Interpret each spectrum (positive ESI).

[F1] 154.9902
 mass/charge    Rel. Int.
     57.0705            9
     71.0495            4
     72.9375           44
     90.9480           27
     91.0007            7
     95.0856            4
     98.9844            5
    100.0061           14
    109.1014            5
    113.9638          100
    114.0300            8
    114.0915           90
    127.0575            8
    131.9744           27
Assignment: Probably not a sample metabolite as such: iron adduct ion, FeC4H7N2O+. RT = 1155 s

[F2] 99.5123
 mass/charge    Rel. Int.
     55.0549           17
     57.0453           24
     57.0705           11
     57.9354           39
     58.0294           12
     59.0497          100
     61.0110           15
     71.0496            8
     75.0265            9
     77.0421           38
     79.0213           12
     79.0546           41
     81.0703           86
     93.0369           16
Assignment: Formula: undetermined. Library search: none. RT = 1156 s

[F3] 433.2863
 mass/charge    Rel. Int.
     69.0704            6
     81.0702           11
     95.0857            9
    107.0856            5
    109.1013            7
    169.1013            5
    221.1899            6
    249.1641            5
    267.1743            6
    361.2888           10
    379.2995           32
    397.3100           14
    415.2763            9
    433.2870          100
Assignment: Mass differences fit H2O to 415.2763, HCl to 397.3100. By mass alone: 169.1013 C13H13+, 109.1013 C8H13+, 107.0856 C8H11+, 95.0857 C7H11+, 81.0702 C6H9+, 69.0704 C5H9+. Tentative formulas, best first: C27H42ClO2+, score 0.24. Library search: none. RT = 1156 s

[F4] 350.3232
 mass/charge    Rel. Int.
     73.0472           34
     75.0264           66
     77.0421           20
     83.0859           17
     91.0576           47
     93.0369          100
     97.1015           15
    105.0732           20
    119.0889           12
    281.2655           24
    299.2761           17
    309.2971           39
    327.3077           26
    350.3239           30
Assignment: By mass alone: 97.1015 C7H13+, 83.0859 C6H11+. Formula: undetermined. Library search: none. RT = 1160 s

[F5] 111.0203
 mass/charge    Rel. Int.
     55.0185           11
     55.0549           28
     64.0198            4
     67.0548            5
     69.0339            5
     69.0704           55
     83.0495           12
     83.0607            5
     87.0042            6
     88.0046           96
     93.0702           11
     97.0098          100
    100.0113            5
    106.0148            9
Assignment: By mass alone: 55.0185 C3H3O+. Formula: undetermined. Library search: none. RT = 1164 s

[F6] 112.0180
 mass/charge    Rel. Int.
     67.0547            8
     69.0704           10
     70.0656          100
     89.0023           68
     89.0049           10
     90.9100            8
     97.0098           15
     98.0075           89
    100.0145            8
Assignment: Formula: undetermined. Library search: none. RT = 1165 s

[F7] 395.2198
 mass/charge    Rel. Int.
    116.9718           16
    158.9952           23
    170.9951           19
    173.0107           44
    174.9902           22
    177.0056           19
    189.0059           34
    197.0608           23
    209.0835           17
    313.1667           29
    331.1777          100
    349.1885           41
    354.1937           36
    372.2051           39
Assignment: Formula: undetermined. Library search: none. RT = 1166 s

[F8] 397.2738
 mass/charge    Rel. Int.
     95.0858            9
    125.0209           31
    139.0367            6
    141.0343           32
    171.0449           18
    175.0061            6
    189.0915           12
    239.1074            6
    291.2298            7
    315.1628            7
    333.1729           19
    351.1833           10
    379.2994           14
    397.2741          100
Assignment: By mass alone: 95.0858 C7H11+. Formula: undetermined. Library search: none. RT = 1168 s

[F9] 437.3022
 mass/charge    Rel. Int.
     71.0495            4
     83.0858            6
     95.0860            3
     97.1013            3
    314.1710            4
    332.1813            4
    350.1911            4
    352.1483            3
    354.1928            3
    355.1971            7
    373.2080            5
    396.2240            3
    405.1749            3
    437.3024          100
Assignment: By mass alone: 97.1013 C7H13+, 95.0860 C7H11+, 83.0858 C6H11+, 71.0495 C4H7O+. Formula: undetermined. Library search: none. RT = 1170 s

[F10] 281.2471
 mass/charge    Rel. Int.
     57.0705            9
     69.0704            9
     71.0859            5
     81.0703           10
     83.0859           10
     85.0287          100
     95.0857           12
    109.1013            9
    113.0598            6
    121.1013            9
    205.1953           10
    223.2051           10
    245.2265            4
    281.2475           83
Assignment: C18H33O2+; most likely C18H32O2 as [M+H]+. No structure assigned. RT = 1171 s.
Annotated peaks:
- 57.0705 C4H9+
- 69.0704 C5H9+
- 71.0859 C5H11+
- 81.0703 C6H9+
- 83.0859 C6H11+
- 85.0287 C4H5O2+
- 95.0857 C7H11+
- 109.1013 C8H13+
- 113.0598 C6H9O2+
- 121.1013 C9H13+
- 205.1953 C15H25+ (C3H8O2 lost)
- 223.2051 C15H27O+ (C3H6O lost)
- 245.2265 C18H29+ (2 H2O lost)
- 281.2475 precursor
Candidates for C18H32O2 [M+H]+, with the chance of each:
- CCCCCCCCCCCCC1CC(=O)C=C(C)O1 (in silico) (0.14)
- 5,5-dihexylcyclohexane-1,3-dione, CCCCCCC1(CCCCCC)CC(=O)CC(=O)C1 (0.04)
- not listed (0.82)

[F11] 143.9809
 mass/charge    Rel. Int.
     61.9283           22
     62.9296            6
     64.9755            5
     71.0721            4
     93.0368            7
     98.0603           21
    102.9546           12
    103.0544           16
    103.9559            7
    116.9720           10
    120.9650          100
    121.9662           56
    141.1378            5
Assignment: Reads as inorganic or metal-containing ion. RT = 1172 s

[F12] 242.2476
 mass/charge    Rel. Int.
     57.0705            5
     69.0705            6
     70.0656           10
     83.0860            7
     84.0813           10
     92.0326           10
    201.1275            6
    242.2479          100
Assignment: C15H32NO+; most likely C15H31NO as [M+H]+. No structure assigned. RT = 1177 s.
Annotated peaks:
- 57.0705 C4H9+
- 69.0705 C5H9+
- 70.0656 C4H8N+
- 83.0860 C6H11+
- 84.0813 C5H10N+
- 242.2479 precursor
Candidates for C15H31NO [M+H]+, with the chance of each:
- octapinol, CCCC(CCC)CC1CCN(CCO)CC1 (0.31)
- not listed (0.69)

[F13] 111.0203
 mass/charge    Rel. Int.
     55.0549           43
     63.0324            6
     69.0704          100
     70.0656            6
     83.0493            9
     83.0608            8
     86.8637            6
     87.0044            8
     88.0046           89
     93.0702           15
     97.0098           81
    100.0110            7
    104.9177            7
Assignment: Formula: undetermined. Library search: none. RT = 1185 s

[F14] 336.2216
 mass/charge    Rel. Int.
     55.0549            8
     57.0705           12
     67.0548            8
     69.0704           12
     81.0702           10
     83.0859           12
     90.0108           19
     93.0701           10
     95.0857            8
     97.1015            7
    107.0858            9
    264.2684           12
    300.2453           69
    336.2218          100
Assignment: Mass differences fit HCl to 300.2453. By mass alone: 107.0858 C8H11+, 97.1015 C7H13+, 95.0857 C7H11+, 93.0701 C7H9+, 83.0859 C6H11+, 81.0702 C6H9+, 69.0704 C5H9+, 67.0548 C5H7+, 57.0705 C4H9+, 55.0549 C4H7+. Formula: undetermined. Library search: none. RT = 1185 s

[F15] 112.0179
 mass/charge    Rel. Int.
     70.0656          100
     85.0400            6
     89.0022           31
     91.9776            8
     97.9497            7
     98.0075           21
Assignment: Formula: undetermined. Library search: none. RT = 1186 s

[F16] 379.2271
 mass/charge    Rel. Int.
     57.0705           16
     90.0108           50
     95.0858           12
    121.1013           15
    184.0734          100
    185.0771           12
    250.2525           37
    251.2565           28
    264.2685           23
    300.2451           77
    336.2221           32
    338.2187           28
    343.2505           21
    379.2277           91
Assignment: Mass differences fit HCl to 343.2505, HNCO to 336.2221. By mass alone: 121.1013 C9H13+, 95.0858 C7H11+, 57.0705 C4H9+. Formula: undetermined. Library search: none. RT = 1187 s

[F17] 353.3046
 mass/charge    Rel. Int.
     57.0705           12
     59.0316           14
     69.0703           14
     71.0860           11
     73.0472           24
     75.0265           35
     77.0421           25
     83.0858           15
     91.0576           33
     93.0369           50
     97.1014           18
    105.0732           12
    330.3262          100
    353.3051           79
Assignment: Composition C22H41O3+; not identified further. This ion alone may not settle the call. Much of the strong signal is not assigned to this ion. RT = 1187 s

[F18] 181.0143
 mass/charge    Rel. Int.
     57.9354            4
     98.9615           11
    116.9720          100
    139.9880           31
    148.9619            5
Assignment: Reads as inorganic or metal-containing ion. RT = 1188 s

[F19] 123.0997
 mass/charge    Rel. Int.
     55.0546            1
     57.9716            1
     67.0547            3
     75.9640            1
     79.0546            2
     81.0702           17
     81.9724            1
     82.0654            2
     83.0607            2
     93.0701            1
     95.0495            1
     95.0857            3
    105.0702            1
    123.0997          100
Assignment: Formula: undetermined. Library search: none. RT = 1189 s

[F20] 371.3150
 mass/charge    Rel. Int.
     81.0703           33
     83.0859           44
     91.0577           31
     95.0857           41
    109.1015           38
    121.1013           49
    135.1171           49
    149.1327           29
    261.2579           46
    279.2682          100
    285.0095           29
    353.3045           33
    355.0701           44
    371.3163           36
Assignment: A weak lead: MG 19:1, C22H42O4, [M+H]+. RT = 1191 s.
Annotated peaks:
- 81.0703 C6H9+
- 83.0859 C6H11+
- 95.0857 C7H11+
- 109.1015 C8H13+
- 121.1013 C9H13+
- 135.1171 C10H15+
- 149.1327 C11H17+
- 261.2579 C19H33+
- 279.2682 C19H35O+ (C3H8O3 lost)
- 353.3045 C22H41O3+ (H2O lost)
- 371.3163 precursor

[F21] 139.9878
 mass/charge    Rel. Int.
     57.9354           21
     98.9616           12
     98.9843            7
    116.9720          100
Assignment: Reads as inorganic or metal-containing ion. RT = 1192 s

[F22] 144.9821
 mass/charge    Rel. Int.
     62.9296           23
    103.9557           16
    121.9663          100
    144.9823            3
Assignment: Reads as inorganic or metal-containing ion. RT = 1201 s

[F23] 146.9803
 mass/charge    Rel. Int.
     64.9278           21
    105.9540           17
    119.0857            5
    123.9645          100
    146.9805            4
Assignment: Probably not a sample metabolite as such: magnesium adduct ion, MgC2H4N2O2Cl+. RT = 1202 s

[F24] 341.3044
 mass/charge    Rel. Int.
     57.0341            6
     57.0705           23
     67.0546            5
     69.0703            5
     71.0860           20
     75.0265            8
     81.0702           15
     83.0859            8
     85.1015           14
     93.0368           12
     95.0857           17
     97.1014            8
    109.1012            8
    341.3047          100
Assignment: Probably MG 18:0, C21H42O4, as [M+H-H2O]+. RT = 1207 s.
Annotated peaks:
- 57.0341 C3H5O+
- 57.0705 C4H9+
- 67.0546 C5H7+
- 69.0703 C5H9+
- 71.0860 C5H11+
- 81.0702 C6H9+
- 83.0859 C6H11+
- 85.1015 C6H13+
- 95.0857 C7H11+
- 97.1014 C7H13+
- 109.1012 C8H13+
- 341.3047 precursor

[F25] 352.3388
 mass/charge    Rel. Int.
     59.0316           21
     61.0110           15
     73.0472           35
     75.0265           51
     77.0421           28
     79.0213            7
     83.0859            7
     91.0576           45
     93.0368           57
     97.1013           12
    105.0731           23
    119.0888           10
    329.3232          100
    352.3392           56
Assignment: By mass alone: 97.1013 C7H13+, 83.0859 C6H11+. Formula: undetermined. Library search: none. RT = 1208 s

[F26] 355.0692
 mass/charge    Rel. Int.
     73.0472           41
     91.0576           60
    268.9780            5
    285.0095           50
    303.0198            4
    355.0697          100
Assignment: Reads as siloxane background ion. RT = 1208 s

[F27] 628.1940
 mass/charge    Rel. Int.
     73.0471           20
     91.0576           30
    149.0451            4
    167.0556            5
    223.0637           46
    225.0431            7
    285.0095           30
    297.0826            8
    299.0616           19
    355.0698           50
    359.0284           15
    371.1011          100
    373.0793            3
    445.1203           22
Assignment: Reads as siloxane background ion. RT = 1210 s

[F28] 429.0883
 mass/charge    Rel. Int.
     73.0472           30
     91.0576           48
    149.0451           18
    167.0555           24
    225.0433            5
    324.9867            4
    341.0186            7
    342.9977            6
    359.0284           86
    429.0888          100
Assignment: Reads as siloxane background ion. RT = 1212 s

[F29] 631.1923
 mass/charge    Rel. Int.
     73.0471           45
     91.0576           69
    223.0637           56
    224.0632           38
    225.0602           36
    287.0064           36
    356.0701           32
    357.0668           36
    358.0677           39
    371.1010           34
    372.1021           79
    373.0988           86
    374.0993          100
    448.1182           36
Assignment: Formula: undetermined. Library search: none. RT = 1213 s

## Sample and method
Organism or sample type: Caenorhabditis elegans
Instrument: Q Exactive HF
Preparation in this study: Lyophilized worm pellets or media extracted with methanol, dried, resuspended in methanol. Hypersil GOLD C18 UHPLC, water-acetonitrile with formic acid, Q Exactive HF, ESI positive, MS2 top10.
Method: positive mode, MS2 top10
Material: worm body (endo-metabolome)
Genotype: wild type
Strain: N2 (wild type)
Dataset: Serotonin biosynthesis and metabolism in C. elegans
Keywords: metabolomics, C. elegans, serotonin, tryptophan hydroxylase, phenylalanine hydroxylase, biosynthesis
Accession: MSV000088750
